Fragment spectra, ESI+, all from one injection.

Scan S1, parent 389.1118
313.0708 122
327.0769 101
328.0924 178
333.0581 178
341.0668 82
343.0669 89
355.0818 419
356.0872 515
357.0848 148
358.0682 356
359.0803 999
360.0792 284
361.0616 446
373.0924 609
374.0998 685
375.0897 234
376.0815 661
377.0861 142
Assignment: Reads as metal adduct ion. Estimated probability 0.60. Retention 612 s.

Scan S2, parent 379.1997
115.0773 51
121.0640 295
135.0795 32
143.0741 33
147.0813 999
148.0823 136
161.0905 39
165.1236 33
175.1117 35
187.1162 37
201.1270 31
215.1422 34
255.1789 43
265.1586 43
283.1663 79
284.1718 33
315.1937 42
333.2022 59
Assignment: Ion formula probably C23H27N2O3+. Estimated probability 0.51. Retention 588 s.
Peak assignments: 121.0640: C8H9O+ | 147.0813: C10H11O+ | 265.1586: C19H21O+ | 283.1663: C19H23O2+ (loss of C4H4N2O)

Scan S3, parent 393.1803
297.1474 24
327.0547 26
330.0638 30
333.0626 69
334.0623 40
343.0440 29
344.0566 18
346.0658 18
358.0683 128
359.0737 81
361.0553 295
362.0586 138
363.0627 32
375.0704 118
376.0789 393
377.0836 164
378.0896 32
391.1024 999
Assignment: Likely iron adduct ion: FeC16H35NO6+. Estimated probability 0.56. Retention 643 s.

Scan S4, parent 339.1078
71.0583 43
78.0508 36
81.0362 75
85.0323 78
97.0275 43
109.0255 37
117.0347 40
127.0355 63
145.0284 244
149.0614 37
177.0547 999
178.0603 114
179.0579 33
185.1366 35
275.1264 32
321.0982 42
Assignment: [M+H-H2O]+ of C16H20O9; a weak lead is HY-N2723, COc1cc(C=CC(=O)OCC2OC(O)C(O)C(O)C2O)ccc1O or something close to it. Estimated probability 0.51. Retention 330 s.
Possible structures for C16H20O9 [M+H-H2O]+ (probability): HY-N2723, COc1cc(C=CC(=O)OCC2OC(O)C(O)C(O)C2O)ccc1O, p=0.10 | Feruloyl Hexoside, COc1cc(C=CC(=O)OC2OC(CO)C(O)C(O)C2O)ccc1O, p=0.10 | something else, p=0.80
Peak assignments: 97.0275: C5H5O2+ | 145.0284: C9H5O2+ | 177.0547: C10H9O3+ | 321.0982: C16H17O7+ (loss of H2O)

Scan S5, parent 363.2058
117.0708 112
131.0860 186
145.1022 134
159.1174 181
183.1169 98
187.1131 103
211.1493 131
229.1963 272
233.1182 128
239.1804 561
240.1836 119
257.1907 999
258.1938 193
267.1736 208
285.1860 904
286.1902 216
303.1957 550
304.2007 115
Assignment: Likely calcium adduct ion: CaC16H35O6+. Estimated probability 0.50. Retention 799 s.

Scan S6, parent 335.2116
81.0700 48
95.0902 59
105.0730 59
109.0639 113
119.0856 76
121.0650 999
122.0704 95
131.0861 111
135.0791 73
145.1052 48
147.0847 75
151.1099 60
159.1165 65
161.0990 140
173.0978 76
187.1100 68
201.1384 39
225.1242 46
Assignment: Ion formula probably C22H27N2O+. Estimated probability 0.51. Retention 610 s.
Peak assignments: 81.0700: C6H9+ | 109.0639: C7H9O+ | 119.0856: C9H11+ | 121.0650: C8H9O+ | 131.0861: C10H11+ | 135.0791: C9H11O+ | 151.1099: C10H15O+ | 159.1165: C12H15+ | 173.0978: C12H13O+ | 187.1100: C13H15O+

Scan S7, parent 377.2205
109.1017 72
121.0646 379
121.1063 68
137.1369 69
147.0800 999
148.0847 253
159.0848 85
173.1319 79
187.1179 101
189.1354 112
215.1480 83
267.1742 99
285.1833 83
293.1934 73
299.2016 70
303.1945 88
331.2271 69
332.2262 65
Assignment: Ion formula probably C24H29N2O2+. Estimated probability 0.55. Retention 820 s.
Peak assignments: 109.1017: C8H13+ | 121.0646: C8H9O+ | 147.0800: C10H11O+ | 173.1319: C13H17+ | 267.1742: C19H23O+ | 285.1833: C19H25O2+ (loss of C5H4N2) | 299.2016: C20H27O2+ (loss of C4H2N2)

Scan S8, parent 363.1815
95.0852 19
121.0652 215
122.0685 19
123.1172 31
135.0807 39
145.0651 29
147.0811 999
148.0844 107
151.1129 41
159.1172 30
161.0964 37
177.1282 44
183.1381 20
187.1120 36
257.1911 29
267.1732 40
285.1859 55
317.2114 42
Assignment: Ion formula probably C20H27O6+. Estimated probability 0.55. Retention 767 s.
Peak assignments: 121.0652: C8H9O+ | 147.0811: C10H11O+ | 151.1129: C10H15O+ | 177.1282: C12H17O+ | 285.1859: C19H25O2+ (loss of CH2O4)

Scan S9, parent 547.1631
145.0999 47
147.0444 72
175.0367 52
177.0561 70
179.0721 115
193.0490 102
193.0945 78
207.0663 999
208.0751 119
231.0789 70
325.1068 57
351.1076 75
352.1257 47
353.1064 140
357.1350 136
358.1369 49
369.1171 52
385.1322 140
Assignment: Ion formula probably C23H31O15+. Estimated probability 0.81. Retention 419 s.
Peak assignments: 145.0999: C11H13+ | 147.0444: C9H7O2+ | 175.0367: C10H7O3+ | 177.0561: C10H9O3+ | 179.0721: C10H11O3+ | 193.0490: C10H9O4+ | 207.0663: C11H11O4+ | 231.0789: C17H11O+ | 351.1076: C17H19O8+ | 353.1064: C13H21O11+ | 369.1171: C17H21O9+

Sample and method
Source: Eremophila pungens
Instrument: micrOTOF-Q II
Sample metadata: setting: eremean; material: leaf extract; phylogenetic clade: h12
Title: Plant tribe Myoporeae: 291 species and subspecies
Keywords: Eremophila, Scrophulariaceae, Myoporeae, diterpenoid, serrulatane, viscidane
Repository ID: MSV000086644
